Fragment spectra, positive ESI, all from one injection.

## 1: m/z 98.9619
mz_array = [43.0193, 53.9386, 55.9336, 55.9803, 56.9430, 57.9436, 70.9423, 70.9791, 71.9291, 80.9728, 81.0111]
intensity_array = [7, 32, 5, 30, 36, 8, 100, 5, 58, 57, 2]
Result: Reads as inorganic or metal-containing ion.

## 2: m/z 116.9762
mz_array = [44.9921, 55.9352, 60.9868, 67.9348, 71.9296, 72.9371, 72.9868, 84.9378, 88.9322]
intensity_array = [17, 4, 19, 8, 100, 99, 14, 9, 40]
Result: Reads as inorganic or metal-containing ion.

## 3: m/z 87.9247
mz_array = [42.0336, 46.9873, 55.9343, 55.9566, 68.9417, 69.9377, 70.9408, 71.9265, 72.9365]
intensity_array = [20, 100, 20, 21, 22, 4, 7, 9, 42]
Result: Reads as inorganic or metal-containing ion.

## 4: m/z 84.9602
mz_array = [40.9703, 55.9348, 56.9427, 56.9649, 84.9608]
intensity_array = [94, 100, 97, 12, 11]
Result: Reads as inorganic or metal-containing ion.

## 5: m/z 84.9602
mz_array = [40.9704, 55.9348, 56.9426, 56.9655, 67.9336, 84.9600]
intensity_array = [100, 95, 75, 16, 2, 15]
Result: Reads as inorganic or metal-containing ion.

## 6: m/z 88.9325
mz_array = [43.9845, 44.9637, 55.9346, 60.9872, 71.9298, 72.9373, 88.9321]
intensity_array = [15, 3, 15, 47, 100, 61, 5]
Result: Reads as inorganic or metal-containing ion.

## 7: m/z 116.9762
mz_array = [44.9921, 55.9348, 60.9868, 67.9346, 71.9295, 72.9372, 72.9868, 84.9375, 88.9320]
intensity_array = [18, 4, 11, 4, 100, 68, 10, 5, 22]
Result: Reads as inorganic or metal-containing ion.

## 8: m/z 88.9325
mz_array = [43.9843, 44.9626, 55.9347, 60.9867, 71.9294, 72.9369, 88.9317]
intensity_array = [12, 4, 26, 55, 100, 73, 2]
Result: Reads as inorganic or metal-containing ion.

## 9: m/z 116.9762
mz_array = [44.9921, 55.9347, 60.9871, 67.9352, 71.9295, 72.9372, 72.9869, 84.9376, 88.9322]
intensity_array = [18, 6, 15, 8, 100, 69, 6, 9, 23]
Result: Reads as inorganic or metal-containing ion.

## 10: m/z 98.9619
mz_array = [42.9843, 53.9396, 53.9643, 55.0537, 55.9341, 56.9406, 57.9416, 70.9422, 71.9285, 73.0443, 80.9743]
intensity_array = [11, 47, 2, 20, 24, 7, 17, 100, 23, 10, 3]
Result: Reads as inorganic or metal-containing ion.

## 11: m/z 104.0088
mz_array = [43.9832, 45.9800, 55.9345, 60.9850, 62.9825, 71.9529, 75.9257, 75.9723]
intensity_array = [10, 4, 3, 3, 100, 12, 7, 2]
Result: Reads as inorganic or metal-containing ion.

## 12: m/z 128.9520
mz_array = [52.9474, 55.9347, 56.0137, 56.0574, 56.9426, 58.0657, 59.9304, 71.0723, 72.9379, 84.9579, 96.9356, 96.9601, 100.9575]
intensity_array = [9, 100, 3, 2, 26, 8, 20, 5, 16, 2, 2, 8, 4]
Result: Reads as inorganic or metal-containing ion.

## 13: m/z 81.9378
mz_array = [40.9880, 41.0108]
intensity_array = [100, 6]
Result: Reads as inorganic or metal-containing ion. A better scan would help confirm this.

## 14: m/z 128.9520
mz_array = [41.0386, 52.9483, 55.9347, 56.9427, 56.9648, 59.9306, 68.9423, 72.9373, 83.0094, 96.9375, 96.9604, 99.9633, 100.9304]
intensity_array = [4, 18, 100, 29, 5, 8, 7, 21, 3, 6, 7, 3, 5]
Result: Reads as inorganic or metal-containing ion.

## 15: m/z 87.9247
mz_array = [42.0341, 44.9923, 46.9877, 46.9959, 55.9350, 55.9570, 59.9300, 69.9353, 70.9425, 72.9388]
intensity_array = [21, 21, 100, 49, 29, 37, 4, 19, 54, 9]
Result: Reads as inorganic or metal-containing ion.

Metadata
Organism or sample type: Homo sapiens
Acquired on: 6545 Q-TOF LC/MS
Study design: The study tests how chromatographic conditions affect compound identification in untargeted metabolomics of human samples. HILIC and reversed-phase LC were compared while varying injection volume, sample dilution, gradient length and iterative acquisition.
Run details: dose: 05 uL injection
Dataset: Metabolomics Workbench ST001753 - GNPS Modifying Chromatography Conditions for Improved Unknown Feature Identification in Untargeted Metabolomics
Keywords: GNPS
